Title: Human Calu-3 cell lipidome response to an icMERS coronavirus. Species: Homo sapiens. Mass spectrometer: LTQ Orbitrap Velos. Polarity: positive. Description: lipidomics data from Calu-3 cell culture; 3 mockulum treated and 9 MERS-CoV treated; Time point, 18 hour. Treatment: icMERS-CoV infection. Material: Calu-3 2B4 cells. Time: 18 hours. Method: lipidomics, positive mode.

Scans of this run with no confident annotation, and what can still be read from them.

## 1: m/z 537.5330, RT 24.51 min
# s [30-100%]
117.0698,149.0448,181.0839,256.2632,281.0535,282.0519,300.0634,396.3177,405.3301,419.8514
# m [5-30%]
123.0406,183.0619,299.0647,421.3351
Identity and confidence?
Small ions: 117.0698 C9H9+. No formula scored well. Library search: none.

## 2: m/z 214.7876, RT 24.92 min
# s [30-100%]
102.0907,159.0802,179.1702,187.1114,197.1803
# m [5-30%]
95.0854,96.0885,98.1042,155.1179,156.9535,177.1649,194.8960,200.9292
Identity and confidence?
No formula scored well. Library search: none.

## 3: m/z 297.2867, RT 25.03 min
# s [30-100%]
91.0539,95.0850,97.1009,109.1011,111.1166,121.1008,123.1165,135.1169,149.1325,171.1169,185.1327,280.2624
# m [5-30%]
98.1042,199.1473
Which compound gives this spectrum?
Precursor loses NH3 to 280.2624. Small ions: 97.1009 C7H13+, 95.0850 C7H11+, 91.0539 C7H7+. Often a marker: 91.0539 (benzyl or tropylium); isomers are possible. No formula scored well. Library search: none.

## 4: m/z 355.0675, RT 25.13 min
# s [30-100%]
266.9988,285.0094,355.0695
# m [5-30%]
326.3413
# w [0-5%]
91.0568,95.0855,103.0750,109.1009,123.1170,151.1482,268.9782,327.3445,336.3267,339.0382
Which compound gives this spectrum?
Likely siloxane background ion.

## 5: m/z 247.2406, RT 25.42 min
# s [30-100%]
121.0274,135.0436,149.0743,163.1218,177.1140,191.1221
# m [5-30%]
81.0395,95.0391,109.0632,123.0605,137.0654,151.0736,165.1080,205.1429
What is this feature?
Ion formula C18H31+; adduct and structure open. A better scan would help confirm this. Some main peaks are unassigned, so the spectrum may be mixed.

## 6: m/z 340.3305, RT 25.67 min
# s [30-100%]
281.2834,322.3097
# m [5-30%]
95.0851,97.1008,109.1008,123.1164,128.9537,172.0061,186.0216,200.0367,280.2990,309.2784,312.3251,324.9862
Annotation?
Small ions: 123.1164 C9H15+, 109.1008 C8H13+, 97.1008 C7H13+, 95.0851 C7H11+. No formula scored well. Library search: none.

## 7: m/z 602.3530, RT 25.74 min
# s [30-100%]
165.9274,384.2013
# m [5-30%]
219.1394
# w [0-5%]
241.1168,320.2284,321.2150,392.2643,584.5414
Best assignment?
Likely Cn1c(=O)n(Cc2cc(C(C)(C)C)c(O)c(C(C)(C)C)c2)c(=O)n(Cc2cc(C(C)(C)C)c(O)c(C(C)(C)C)c2)c1=O (C34H49N3O5, [M+Na]+). Class: Benzene and substituted derivatives. A better scan would help confirm this.
Peak formulas, by exact mass: 384.2013 = C20H29N2NaO4+•
Possible structures for C34H49N3O5 [M+Na]+ (probability): Cn1c(=O)n(Cc2cc(C(C)(C)C)c(O)c(C(C)(C)C)c2)c(=O)n(Cc2cc(C(C)(C)C)c(O)c(C(C)(C)C)c2)c1=O, p=0.73; not listed, p=0.27

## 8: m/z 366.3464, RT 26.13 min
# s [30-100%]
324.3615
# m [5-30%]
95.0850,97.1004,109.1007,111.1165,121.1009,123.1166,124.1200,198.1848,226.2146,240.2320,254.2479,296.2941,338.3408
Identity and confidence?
Small ions: 123.1166 C9H15+, 121.1009 C9H13+, 111.1165 C8H15+, 109.1007 C8H13+, 95.0850 C7H11+. No formula scored well. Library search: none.

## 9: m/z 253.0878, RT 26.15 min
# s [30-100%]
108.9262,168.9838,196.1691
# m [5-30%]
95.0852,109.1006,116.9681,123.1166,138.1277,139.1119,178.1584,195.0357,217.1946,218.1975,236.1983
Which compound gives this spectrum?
Small ions: 139.1119 C9H15O+, 123.1166 C9H15+, 109.1006 C8H13+, 95.0852 C7H11+. No formula scored well. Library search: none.

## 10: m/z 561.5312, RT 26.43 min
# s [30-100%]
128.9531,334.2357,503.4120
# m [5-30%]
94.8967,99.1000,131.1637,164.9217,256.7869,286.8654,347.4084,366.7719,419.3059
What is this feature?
Best ion formula, uncertain: C34H70N2NaO2+. This ion alone may not settle the call.

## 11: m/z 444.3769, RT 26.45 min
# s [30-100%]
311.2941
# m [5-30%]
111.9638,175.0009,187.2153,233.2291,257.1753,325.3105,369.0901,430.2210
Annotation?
Tentative formulas, best first: C24H50N3O4+ 0.41. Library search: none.

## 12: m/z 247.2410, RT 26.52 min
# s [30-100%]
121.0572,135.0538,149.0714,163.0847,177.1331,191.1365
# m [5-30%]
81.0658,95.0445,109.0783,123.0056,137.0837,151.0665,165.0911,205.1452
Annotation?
Ion formula C18H31+; adduct and structure open. A better scan would help confirm this. Some main peaks are unassigned, so the spectrum may be mixed.

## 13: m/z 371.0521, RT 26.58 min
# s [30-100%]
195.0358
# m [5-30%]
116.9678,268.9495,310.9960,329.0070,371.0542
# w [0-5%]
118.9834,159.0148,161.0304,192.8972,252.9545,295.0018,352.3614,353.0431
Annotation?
Likely metal adduct ion.

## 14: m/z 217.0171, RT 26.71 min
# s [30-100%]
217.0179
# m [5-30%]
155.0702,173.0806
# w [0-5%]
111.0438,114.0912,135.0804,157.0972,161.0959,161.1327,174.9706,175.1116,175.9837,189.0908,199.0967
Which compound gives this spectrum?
Small ions: 111.0438 C6H7O2+. No formula scored well. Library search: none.

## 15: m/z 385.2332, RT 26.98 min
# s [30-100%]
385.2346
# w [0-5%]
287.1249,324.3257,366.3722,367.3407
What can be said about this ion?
Likely formula C22H34O4 ([M+Na]+, ion C22H34NaO4+).

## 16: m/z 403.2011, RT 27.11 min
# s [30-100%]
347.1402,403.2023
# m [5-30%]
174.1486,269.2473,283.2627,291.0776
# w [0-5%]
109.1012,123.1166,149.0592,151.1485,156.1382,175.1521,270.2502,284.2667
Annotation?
Best ion formula, uncertain: C23H32O4P+.
Peak formulas, by exact mass: 291.0776 = C15H16O4P+ loss of C8H16; 347.1402 = C19H24O4P+ loss of C4H8; 403.2023 = C23H32O4P+ (precursor)
Possible structures for C23H31O4P [M+H]+ (probability): Cc1cc2c(c(C(C)(C)C)c1)OP(=O)(O)Oc1c(cc(C)cc1C(C)(C)C)C2, p=0.16; not listed, p=0.84

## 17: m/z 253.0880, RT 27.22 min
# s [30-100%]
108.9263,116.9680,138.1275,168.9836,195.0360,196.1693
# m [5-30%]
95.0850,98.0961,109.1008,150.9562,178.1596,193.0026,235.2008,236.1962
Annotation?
Small ions: 109.1008 C8H13+, 95.0850 C7H11+. No formula scored well. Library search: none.

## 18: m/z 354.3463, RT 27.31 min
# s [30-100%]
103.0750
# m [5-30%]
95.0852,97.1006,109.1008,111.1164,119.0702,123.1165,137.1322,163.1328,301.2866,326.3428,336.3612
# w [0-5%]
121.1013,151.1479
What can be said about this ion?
Small ions: 137.1322 C10H17+, 123.1165 C9H15+, 119.0702 C5H11O3+, 111.1164 C8H15+, 109.1008 C8H13+, 103.0750 C5H11O2+, 97.1006 C7H13+, 95.0852 C7H11+. No formula scored well. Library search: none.

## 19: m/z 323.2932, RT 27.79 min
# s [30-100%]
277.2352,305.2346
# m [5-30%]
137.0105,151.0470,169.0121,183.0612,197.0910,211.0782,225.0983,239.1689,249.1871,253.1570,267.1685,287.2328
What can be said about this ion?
Ion formula C21H39O2+; adduct and structure open. A better scan would help confirm this. Some main peaks are unassigned, so the spectrum may be mixed.

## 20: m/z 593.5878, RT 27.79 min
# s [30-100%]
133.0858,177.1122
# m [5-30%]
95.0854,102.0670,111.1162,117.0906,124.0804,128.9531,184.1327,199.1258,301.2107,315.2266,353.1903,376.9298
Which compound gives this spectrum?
Small ions: 133.0858 C6H13O3+, 117.0906 C6H13O2+, 111.1162 C8H15+, 95.0854 C7H11+. Often a marker: 133.0858 (polyethylene glycol unit); isomers are possible. No formula scored well. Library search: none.

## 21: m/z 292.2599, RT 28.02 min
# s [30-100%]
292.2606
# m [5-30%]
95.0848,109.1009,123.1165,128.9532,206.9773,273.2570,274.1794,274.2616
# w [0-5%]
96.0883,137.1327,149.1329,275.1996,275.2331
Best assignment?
No formula scored well. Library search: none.

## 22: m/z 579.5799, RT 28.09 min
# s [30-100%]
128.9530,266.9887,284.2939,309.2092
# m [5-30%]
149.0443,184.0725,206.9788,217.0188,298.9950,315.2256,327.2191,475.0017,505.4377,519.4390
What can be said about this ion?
Best ion formula, uncertain: C37H75N2O2+. A better scan would help confirm this.

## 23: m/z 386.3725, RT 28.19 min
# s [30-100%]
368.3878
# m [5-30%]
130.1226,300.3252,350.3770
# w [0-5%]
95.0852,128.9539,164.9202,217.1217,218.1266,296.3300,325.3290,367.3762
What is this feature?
Ion formula C22H48N3O2+; adduct and structure open. A better scan would help confirm this.

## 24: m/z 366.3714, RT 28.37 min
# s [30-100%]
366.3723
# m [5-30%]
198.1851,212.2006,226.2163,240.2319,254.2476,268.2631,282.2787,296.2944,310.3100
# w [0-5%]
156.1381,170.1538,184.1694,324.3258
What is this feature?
[M+H]+ of C24H47NO; a weak lead is N-pentylnonadec-9-enamide, CCCCCCCCCC=CCCCCCCCC(=O)NCCCCC or something close to it. Class: Fatty Acyls.
Peak formulas, by exact mass: 156.1381 = C9H18NO+; 170.1538 = C10H20NO+ loss of C14H28; 184.1694 = C11H22NO+ loss of C13H26; 198.1851 = C12H24NO+ loss of C12H24; 212.2006 = C13H26NO+ loss of C11H22; 226.2163 = C14H28NO+ loss of C10H20; 240.2319 = C15H30NO+ loss of C9H18; 254.2476 = C16H32NO+ loss of C8H16; 268.2631 = C17H34NO+ loss of C7H14; 282.2787 = C18H36NO+ loss of C6H12; 296.2944 = C19H38NO+ loss of C5H10; 310.3100 = C20H40NO+ loss of C4H8; 324.3258 = C21H42NO+ loss of C3H6; 366.3723 = C24H48NO+ (precursor)

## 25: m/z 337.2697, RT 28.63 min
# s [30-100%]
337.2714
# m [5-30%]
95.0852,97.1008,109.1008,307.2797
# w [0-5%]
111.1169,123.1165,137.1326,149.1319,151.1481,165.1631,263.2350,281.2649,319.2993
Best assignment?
Best ion formula, uncertain: C19H38NaO3+. This ion alone may not settle the call.
Peak formulas, by exact mass: 95.0852 = C7H11+; 97.1008 = C7H13+; 109.1008 = C8H13+; 111.1169 = C8H15+; 123.1165 = C9H15+; 137.1326 = C10H17+; 149.1319 = C11H17+ loss of C8H21NaO3; 151.1481 = C11H19+ loss of C8H19NaO3; 165.1631 = C12H21+ loss of C7H17NaO3; 263.2350 = C16H32NaO+ loss of C3H6O2; 337.2714 = C19H38NaO3+ (precursor)

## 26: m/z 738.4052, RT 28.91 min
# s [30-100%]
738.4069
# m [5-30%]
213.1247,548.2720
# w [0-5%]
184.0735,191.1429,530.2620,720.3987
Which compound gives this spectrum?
Tentative formulas, best first: C42H57N3NaO7+ 0.19. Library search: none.

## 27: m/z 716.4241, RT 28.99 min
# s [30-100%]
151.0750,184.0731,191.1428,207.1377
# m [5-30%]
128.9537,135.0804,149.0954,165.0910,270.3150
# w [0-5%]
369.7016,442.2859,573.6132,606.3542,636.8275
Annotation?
Small ions: 165.0910 C10H13O2+, 135.0804 C9H11O+. No formula scored well. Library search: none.

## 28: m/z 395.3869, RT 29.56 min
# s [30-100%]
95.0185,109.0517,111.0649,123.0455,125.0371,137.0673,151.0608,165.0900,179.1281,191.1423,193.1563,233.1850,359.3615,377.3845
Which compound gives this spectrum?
Ion formula C26H51O2+; adduct and structure open. A better scan would help confirm this. Some main peaks are unassigned, so the spectrum may be mixed.

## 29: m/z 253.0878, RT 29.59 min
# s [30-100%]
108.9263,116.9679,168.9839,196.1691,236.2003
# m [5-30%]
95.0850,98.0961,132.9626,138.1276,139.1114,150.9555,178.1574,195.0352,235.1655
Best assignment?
Small ions: 139.1114 C9H15O+, 95.0850 C7H11+. No formula scored well. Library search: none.
